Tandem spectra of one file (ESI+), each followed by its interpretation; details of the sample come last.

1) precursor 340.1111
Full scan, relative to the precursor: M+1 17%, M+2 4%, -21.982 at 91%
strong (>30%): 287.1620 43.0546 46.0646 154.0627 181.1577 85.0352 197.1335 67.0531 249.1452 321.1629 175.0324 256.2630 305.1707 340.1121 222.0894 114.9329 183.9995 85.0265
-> Composition C17H19NNaO5+; not identified further. This ion alone may not settle the call. Retention 619 s. Energy setting: 20.

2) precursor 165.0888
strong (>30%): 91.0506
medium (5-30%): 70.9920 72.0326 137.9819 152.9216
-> Best ion formula, uncertain: C10H13O2+. A better scan would help confirm this. Much of the strong signal is not assigned to this ion. Retention 619 s. Energy setting: 20.

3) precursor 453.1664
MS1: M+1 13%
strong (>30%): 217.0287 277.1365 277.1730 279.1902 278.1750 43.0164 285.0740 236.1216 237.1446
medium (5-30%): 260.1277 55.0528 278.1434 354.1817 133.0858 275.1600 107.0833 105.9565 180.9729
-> Best ion formula, uncertain: C20H30NaO10+. A better scan would help confirm this. Estimated probability 0.83. Retention 620 s. Energy setting: 20.
Annotated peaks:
43.0164 C2H3O+
55.0528 C4H7+
133.0858 C6H13O3+
277.1365 C14H22NaO4+
277.1730 C15H26NaO3+

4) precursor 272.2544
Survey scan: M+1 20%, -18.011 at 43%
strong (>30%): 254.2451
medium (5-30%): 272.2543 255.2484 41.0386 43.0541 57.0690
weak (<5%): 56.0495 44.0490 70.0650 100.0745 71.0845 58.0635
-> Best ion formula, uncertain: C16H34NO2+. Estimated probability 0.53. Retention 620 s. Energy setting: 20.
Annotated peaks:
41.0386 C3H5+
43.0541 C3H7+
57.0690 C4H9+
254.2451 C16H32NO+ (H2O lost)
272.2543 precursor

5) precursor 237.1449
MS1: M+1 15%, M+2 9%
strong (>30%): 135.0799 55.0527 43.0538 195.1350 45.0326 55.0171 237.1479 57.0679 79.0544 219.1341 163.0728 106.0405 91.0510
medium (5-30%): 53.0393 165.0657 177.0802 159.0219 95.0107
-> Ion C14H21O3+, likely [M+H]+ of C14H20O3; structure open. A better scan would help confirm this. Estimated probability 0.72. Retention 620 s. Energy setting: 20.
Annotated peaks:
43.0538 C3H7+
45.0326 C2H5O+
53.0393 C4H5+
55.0171 C3H3O+
55.0527 C4H7+
57.0679 C4H9+
79.0544 C6H7+
95.0107 C5H3O2+
135.0799 C9H11O+
163.0728 C10H11O2+ (C4H10O lost)
195.1350 C12H19O2+ (C2H2O lost)
237.1479 precursor

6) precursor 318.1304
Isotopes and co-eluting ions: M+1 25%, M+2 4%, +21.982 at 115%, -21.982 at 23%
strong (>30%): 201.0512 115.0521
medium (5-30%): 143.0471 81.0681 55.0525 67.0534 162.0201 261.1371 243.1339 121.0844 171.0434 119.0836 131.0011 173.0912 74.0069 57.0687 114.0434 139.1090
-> Best ion formula, uncertain: C17H20NO5+. Estimated probability 0.79. Retention 620 s. Energy setting: 20.
Annotated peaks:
55.0525 C4H7+
57.0687 C4H9+
67.0534 C5H7+
81.0681 C6H9+
115.0521 C9H7+
119.0836 C9H11+
121.0844 C5H13O3+
143.0471 C10H7O+
171.0434 C11H7O2+
201.0512 C12H9O3+
243.1339 C16H19O2+ (CHNO3 lost)

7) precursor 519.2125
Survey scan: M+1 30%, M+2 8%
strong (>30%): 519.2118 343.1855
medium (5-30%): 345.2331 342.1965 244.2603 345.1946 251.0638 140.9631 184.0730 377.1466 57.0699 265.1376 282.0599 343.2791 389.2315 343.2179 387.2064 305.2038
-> Precursor loses C6H8O6 to 343.1855. By mass alone: 57.0699 C4H9+. Retention 620 s. Energy setting: 20.

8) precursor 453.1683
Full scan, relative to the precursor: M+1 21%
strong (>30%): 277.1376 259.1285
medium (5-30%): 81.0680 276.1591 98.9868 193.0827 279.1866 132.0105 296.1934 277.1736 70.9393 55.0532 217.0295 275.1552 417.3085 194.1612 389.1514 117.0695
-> Best ion formula, uncertain: C20H30NaO10+. A better scan would help confirm this. Estimated probability 0.80. Retention 620 s. Energy setting: 20.
Annotated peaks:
55.0532 C4H7+
117.0695 C9H9+
277.1376 C14H22NaO4+
277.1736 C15H26NaO3+
389.1514 C19H26NaO7+ (CH2O2 + H2O lost)

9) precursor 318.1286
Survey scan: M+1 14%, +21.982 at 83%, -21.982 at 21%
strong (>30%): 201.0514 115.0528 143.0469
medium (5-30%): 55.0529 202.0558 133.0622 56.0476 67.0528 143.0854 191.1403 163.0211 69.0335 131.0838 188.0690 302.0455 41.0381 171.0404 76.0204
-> Composition C17H20NO5+; not identified further. A better scan would help confirm this. Estimated probability 0.94. Retention 620 s. Energy setting: 20.
Annotated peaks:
41.0381 C3H5+
55.0529 C4H7+
56.0476 C3H6N+
67.0528 C5H7+
69.0335 C4H5O+
115.0528 C9H7+
131.0838 C10H11+
143.0469 C10H7O+
143.0854 C11H11+
188.0690 C11H10NO2+
201.0514 C12H9O3+

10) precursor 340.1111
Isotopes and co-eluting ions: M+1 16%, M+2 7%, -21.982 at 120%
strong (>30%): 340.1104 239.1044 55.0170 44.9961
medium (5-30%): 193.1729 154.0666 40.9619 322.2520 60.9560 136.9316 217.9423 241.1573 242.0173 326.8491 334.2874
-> Best ion formula, uncertain: C17H19NNaO5+. This ion alone may not settle the call. Retention 620 s. Energy setting: 20.

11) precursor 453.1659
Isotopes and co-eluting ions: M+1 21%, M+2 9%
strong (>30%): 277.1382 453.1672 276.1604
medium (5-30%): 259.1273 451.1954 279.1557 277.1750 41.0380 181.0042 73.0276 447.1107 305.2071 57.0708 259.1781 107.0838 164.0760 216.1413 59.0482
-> Best ion formula, uncertain: C20H30NaO10+. A better scan would help confirm this. Estimated probability 0.81. Retention 620 s. Energy setting: 20.
Annotated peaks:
41.0380 C3H5+
57.0708 C4H9+
59.0482 C3H7O+
73.0276 C3H5O2+
259.1273 C14H20NaO3+
277.1382 C14H22NaO4+
277.1750 C15H26NaO3+
453.1672 precursor

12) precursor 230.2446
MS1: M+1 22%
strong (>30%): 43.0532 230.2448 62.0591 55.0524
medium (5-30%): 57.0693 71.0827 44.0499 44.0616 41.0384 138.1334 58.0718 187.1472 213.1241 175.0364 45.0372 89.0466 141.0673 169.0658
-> Best ion formula, uncertain: C14H32NO+. Estimated probability 0.78. Retention 621 s. Energy setting: 20.
Annotated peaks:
41.0384 C3H5+
43.0532 C3H7+
44.0499 C2H6N+
55.0524 C4H7+
57.0693 C4H9+
62.0591 C2H8NO+
230.2448 precursor

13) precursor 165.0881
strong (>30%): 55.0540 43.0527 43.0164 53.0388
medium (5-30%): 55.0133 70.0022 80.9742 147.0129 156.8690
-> Best ion formula, uncertain: C10H13O2+. A better scan would help confirm this. Estimated probability 0.85. Retention 621 s. Energy setting: 20.
Chance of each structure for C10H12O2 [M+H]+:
10-hydroxytricyclo[4.2.1.12,5]dec-7-en-9-one, O=C1C2C=CC1C1CCC2C1O 0.11
10-hydroxytricyclo[4.2.1.12,5]dec-3-en-9-one, O=C1C2CCC1C1C=CC2C1O 0.03
something else 0.86
Annotated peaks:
43.0164 C2H3O+
43.0527 C3H7+
53.0388 C4H5+
55.0540 C4H7+

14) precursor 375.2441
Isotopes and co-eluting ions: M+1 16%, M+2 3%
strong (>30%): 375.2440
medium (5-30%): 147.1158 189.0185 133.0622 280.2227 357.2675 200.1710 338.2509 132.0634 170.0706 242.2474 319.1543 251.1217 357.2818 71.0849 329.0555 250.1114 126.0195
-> By mass alone: 132.0634 C5H10NO3+, 71.0849 C5H11+. Retention 621 s. Energy setting: 20.

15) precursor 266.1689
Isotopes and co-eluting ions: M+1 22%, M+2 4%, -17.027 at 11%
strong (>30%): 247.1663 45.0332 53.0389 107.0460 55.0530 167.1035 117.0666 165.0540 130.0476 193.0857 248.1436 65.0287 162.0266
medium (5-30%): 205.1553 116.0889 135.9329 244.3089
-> By mass alone: 55.0530 C4H7+, 53.0389 C4H5+, 45.0332 C2H5O+. Retention 621 s. Energy setting: 20.

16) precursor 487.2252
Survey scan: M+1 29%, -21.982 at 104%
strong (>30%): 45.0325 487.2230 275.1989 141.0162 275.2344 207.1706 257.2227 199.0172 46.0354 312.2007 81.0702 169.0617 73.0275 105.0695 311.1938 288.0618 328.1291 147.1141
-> Best ion formula, uncertain: C25H36NaO8+. A better scan would help confirm this. Estimated probability 0.83. Retention 621 s. Energy setting: 20.
Annotated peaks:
45.0325 C2H5O+
73.0275 C3H5O2+
81.0702 C6H9+
105.0695 C8H9+
169.0617 C10H10NaO+
207.1706 C12H24NaO+
311.1938 C19H28NaO2+
487.2230 precursor

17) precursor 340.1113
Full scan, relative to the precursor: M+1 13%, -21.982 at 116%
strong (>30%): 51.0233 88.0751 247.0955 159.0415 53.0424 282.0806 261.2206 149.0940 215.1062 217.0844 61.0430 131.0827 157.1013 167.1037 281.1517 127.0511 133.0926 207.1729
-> By mass alone: 88.0751 C4H10NO+, 51.0233 C4H3+. Retention 622 s. Energy setting: 20.

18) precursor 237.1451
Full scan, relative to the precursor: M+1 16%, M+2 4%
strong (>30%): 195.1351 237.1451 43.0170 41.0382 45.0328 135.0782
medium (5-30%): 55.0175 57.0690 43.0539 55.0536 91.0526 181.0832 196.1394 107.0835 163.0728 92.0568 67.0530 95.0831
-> Ion C14H21O3+, likely [M+H]+ of C14H20O3; structure open. Estimated probability 0.75. Retention 622 s. Energy setting: 20.
Annotated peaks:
41.0382 C3H5+
43.0170 C2H3O+
43.0539 C3H7+
45.0328 C2H5O+
55.0175 C3H3O+
55.0536 C4H7+
57.0690 C4H9+
67.0530 C5H7+
91.0526 C7H7+
107.0835 C8H11+
135.0782 C9H11O+
163.0728 C10H11O2+ (C4H10O lost)
181.0832 C10H13O3+ (C4H8 lost)
195.1351 C12H19O2+ (C2H2O lost)
237.1451 precursor

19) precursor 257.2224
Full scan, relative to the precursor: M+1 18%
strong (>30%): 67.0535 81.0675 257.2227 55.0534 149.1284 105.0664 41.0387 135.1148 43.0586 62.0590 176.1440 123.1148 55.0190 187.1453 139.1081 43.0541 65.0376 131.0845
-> Best ion formula, uncertain: C19H29+. A better scan would help confirm this. Retention 622 s. Energy setting: 20.

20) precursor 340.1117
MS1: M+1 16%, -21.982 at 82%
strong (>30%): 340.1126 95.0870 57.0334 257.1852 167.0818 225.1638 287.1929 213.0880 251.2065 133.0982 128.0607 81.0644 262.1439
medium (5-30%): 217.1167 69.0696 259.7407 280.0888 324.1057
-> Best ion formula, uncertain: C17H19NNaO5+. This ion alone may not settle the call. Retention 622 s. Energy setting: 20.

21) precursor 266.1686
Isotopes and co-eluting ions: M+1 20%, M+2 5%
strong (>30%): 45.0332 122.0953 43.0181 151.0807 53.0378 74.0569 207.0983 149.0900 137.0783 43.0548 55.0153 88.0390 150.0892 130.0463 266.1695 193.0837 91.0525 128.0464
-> By mass alone: 149.0900 C5H13N2O3+, 88.0390 C3H6NO2+, 45.0332 C2H5O+, 43.0548 C3H7+, 43.0181 C2H3O+. Formula candidates: C10H24N3O5+ (score 0.17, explains 73%). Retention 622 s. Energy setting: 20.

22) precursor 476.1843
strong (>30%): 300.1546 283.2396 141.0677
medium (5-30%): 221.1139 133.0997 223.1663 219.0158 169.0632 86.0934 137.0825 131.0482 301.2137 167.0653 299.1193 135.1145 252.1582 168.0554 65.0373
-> Best ion formula, uncertain: C24H30NO9+. A better scan would help confirm this. Estimated probability 0.73. Retention 622 s. Energy setting: 20.
Annotated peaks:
65.0373 C5H5+
131.0482 C9H7O+
133.0997 C10H13+
135.1145 C10H15+
141.0677 C11H9+
169.0632 C12H9O+
221.1139 C13H17O3+
223.1663 C14H23O2+
252.1582 C14H22NO3+

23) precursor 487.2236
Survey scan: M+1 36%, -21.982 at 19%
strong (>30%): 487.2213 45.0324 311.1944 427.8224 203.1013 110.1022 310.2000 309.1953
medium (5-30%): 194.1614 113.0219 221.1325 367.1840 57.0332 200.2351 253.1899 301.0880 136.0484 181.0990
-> Precursor loses C6H8O6 to 311.1944. By mass alone: 57.0332 C3H5O+, 45.0324 C2H5O+. Retention 622 s. Energy setting: 20.

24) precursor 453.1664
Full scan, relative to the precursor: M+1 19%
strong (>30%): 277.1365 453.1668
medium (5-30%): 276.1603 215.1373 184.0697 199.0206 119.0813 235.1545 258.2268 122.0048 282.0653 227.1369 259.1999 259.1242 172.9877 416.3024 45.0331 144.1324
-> Best ion formula, uncertain: C20H30NaO10+. A better scan would help confirm this. Estimated probability 0.82. Retention 623 s. Energy setting: 20.
Annotated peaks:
45.0331 C2H5O+
215.1373 C13H20NaO+
227.1369 C14H20NaO+
235.1545 C11H23O5+
259.1999 C16H28NaO+
277.1365 C14H22NaO4+
453.1668 precursor

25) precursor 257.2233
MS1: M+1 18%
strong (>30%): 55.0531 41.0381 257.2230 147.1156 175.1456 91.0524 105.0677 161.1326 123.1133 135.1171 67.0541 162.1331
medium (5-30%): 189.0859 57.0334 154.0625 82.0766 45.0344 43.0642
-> Best ion formula, uncertain: C19H29+. A better scan would help confirm this. Estimated probability 0.77. Retention 623 s. Energy setting: 20.
Annotated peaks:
41.0381 C3H5+
55.0531 C4H7+
67.0541 C5H7+
91.0524 C7H7+
105.0677 C8H9+
135.1171 C10H15+
147.1156 C11H15+
161.1326 C12H17+ (C7H12 lost)
175.1456 C13H19+ (C6H10 lost)
257.2230 precursor

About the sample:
Organism or sample type: Homo sapiens
Instrument: Bruker TIMS tof MS
Material: urine
Extract: FASP filtrate
Sample metadata: chromatography: Reversed phase; Bruker Intensity Solo 1.8 C18-2 (2.1 × 100 mm 1.8 μm 90 Å); sample source: Urine; factor: Metabolite peak Area
Data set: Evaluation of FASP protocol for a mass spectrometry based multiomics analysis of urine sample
